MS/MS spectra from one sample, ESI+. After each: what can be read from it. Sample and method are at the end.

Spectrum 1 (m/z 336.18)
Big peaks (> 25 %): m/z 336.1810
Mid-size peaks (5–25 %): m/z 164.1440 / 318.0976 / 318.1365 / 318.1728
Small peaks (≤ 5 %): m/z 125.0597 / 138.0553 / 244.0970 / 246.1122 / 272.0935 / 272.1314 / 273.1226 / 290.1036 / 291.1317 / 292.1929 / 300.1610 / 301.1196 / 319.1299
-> Small ions: 164.1440 C11H18N+, 138.0553 C7H8NO2+, 125.0597 C7H9O2+. No formula scored well. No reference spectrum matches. Eluted at 149 s.

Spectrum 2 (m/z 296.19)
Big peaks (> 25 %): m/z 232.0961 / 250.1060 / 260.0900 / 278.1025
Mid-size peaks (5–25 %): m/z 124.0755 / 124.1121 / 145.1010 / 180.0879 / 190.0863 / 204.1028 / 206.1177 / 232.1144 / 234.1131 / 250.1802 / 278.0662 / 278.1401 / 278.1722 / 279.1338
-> Small ions: 124.1121 C8H14N+. No formula scored well. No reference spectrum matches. Eluted at 151 s.

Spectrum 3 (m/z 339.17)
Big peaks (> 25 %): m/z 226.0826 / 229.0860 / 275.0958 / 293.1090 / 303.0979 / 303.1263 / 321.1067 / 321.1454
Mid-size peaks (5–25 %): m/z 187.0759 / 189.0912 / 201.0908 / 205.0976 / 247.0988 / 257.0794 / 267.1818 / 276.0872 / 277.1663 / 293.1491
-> No formula scored well. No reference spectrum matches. Eluted at 151 s.

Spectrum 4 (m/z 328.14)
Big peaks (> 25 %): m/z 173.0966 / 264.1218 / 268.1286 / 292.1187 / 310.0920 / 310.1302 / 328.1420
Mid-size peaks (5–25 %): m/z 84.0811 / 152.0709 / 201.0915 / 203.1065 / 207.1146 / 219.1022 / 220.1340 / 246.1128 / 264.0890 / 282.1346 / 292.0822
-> Small ions: 152.0709 C8H10NO2+, 84.0811 C5H10N+. No formula scored well. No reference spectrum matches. Eluted at 152 s.

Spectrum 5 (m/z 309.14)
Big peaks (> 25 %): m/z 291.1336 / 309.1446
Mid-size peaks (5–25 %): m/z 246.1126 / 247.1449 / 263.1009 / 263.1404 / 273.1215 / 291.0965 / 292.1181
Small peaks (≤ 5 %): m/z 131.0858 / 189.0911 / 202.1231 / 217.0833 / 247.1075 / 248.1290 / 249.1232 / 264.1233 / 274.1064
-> Likely metal adduct ion. Estimated probability 0.63. Eluted at 152 s.

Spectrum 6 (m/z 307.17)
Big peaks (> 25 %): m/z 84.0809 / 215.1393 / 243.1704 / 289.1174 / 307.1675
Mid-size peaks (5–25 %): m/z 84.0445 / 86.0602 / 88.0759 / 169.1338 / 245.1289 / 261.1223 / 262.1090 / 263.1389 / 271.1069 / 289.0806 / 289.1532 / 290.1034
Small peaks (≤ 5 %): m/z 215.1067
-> Small ions: 169.1338 C9H17N2O+, 88.0759 C4H10NO+, 86.0602 C4H8NO+, 84.0809 C5H10N+, 84.0445 C4H6NO+. Often a marker: 84.0809 (lysine or pipecolate immonium), 84.0445 (glutamate or glutamine fragment); isomers are possible. No formula scored well. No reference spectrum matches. Eluted at 153 s.

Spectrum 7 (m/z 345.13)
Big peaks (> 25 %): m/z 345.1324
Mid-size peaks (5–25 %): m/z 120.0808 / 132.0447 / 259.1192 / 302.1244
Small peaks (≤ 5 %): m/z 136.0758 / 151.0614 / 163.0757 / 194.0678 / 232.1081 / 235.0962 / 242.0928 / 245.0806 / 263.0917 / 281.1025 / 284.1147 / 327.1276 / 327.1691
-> Probably not a sample metabolite as such: calcium adduct ion, CaC11H26N2O6Na+. Estimated probability 0.54. Eluted at 154 s.

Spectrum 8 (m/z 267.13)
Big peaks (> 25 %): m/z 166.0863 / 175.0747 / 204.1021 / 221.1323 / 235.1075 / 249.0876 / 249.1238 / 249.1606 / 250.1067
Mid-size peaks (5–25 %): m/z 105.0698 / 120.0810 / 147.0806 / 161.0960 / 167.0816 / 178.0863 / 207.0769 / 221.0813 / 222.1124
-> No formula scored well. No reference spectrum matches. Eluted at 154 s.

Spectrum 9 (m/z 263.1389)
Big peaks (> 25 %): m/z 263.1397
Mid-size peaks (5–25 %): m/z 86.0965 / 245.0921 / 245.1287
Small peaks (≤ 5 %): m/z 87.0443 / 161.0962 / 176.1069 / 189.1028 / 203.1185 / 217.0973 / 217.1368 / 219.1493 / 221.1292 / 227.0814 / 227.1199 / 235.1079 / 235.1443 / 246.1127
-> Small ions: 87.0443 C4H7O2+, 86.0965 C5H12N+. Often a marker: 86.0965 (leucine or isoleucine immonium); isomers are possible. No formula scored well. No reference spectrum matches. Eluted at 155 s.

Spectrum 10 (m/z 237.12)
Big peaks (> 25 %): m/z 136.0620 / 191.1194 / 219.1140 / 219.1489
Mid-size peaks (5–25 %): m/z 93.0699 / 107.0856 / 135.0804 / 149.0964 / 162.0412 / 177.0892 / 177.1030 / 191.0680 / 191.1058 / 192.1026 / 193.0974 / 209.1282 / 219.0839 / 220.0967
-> Small ions: 162.0412 C6H4N5O+, 136.0620 C5H6N5+, 107.0856 C8H11+, 93.0699 C7H9+. Often a marker: 136.0620 (protonated adenine); isomers are possible. No formula scored well. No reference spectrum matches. Eluted at 157 s.

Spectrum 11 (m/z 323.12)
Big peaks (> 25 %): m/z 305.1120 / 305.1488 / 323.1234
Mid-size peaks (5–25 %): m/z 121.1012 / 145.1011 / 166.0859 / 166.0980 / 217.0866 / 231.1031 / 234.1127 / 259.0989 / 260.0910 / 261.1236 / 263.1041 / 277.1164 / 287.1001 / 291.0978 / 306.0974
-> No formula scored well. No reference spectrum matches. Eluted at 157 s.

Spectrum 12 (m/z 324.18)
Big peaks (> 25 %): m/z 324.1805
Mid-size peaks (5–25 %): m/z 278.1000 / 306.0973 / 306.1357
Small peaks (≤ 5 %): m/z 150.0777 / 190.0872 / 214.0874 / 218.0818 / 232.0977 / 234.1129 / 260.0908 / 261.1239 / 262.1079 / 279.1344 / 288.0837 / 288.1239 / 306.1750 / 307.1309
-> Small ions: 150.0777 C6H8N5+. No formula scored well. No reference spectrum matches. Eluted at 158 s.

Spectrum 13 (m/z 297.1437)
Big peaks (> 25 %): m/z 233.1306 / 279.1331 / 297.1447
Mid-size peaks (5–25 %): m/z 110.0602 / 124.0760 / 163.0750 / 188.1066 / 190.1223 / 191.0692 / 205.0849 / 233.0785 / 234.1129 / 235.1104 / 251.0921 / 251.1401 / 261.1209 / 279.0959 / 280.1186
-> Small ions: 124.0760 C7H10NO+, 110.0602 C6H8NO+. No formula scored well. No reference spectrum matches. Eluted at 160 s.

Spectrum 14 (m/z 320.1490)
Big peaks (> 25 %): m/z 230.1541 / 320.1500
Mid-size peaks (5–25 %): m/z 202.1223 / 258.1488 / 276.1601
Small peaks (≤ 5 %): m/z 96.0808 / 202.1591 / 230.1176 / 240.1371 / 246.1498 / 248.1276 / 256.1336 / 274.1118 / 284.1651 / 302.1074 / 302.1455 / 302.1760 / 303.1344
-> No formula scored well. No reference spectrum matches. Eluted at 162 s.

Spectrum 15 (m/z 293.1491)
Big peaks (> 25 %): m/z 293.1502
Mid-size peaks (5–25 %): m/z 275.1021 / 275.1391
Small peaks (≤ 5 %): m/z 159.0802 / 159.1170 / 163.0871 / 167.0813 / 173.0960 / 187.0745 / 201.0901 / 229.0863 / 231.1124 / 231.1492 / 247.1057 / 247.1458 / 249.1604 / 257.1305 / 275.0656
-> Small ions: 159.1170 C12H15+. No formula scored well. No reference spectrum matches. Eluted at 162 s.

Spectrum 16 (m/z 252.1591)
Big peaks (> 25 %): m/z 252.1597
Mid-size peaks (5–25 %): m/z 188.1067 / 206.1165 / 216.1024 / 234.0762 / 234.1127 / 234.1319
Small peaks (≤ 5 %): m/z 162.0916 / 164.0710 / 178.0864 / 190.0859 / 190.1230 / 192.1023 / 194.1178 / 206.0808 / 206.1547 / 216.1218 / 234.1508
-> No formula scored well. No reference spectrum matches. Eluted at 163 s.

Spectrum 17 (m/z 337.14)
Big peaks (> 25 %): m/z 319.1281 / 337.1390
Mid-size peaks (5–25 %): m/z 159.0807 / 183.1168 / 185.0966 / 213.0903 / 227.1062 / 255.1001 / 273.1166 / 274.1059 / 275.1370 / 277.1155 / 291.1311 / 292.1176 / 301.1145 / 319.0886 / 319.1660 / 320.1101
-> No formula scored well. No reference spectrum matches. Eluted at 163 s.

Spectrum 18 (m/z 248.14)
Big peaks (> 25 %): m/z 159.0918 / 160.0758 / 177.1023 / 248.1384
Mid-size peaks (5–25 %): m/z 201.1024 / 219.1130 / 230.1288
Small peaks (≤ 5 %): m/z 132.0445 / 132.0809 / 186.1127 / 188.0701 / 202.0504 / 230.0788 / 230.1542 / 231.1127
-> Small ions: 159.0918 C10H11N2+. Often a marker: 159.0918 (tryptophan immonium); isomers are possible. No formula scored well. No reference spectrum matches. Eluted at 164 s.

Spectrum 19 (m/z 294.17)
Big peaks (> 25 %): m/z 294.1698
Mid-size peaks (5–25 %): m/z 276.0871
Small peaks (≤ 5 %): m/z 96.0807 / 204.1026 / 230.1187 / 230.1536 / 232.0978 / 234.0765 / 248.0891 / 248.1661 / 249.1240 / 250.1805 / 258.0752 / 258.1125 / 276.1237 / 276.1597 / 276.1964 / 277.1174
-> Small ions: 96.0807 C6H10N+. No formula scored well. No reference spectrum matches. Eluted at 164 s.

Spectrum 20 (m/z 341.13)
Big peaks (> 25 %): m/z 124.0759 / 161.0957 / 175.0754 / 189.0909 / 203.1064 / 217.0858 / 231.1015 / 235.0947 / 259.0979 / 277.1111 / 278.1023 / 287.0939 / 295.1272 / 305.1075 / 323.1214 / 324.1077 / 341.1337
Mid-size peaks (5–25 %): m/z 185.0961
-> Small ions: 124.0759 C7H10NO+. No formula scored well. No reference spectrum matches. Eluted at 165 s.

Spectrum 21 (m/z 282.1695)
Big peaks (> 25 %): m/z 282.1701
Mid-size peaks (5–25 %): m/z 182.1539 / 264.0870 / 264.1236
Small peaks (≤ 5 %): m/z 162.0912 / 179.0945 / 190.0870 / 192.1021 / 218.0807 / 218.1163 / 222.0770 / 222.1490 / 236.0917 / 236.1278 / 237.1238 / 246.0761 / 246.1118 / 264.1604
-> No formula scored well. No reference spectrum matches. Eluted at 166 s.

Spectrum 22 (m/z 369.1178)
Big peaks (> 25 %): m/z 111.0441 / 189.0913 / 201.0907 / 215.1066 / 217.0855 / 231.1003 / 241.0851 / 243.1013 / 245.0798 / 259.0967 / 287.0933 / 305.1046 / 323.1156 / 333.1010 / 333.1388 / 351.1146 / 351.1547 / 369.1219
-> Small ions: 111.0441 C6H7O2+. No formula scored well. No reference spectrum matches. Eluted at 166 s.

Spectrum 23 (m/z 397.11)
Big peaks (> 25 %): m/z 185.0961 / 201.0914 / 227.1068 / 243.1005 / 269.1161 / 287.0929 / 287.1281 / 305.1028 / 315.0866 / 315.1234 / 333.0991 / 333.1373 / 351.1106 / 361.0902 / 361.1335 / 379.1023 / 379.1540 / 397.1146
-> Probably not a sample metabolite as such: calcium adduct ion, CaC16H25N2O5S+. Estimated probability 0.73. Eluted at 167 s.

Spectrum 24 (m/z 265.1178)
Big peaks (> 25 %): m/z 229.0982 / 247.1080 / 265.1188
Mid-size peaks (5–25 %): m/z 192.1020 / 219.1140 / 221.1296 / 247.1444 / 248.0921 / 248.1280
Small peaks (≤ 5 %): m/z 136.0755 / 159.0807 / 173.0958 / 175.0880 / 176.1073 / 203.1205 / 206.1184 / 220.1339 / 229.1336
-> Small ions: 136.0755 C8H10NO+. No formula scored well. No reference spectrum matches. Eluted at 167 s.

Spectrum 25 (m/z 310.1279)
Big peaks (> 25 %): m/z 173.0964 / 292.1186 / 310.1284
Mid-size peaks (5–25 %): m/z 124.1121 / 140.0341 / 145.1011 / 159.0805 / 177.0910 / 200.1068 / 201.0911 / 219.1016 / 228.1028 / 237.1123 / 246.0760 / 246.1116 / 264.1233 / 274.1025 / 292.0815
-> Small ions: 140.0341 C6H6NO3+, 124.1121 C8H14N+. No formula scored well. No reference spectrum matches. Eluted at 168 s.

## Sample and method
Source given for the study: environmental samples
Acquired on: Q Exactive
Study design: Non-targeted LC-MS/MS of solid-phase extracted (PPL) dissolved organic matter from marine community metabolomes of the California Current Ecosystem. The runs are field samples along a cruise, with blanks and QC runs; no experimental contrast is designed.
Run details: latitude and longitude as deposited: 34.85 N, 121.52 W; extract: PPL solid-phase extraction, methanol elution; material: seawater dissolved organic matter; method: C18 reverse phase, positive ESI, Q Exactive
Dataset: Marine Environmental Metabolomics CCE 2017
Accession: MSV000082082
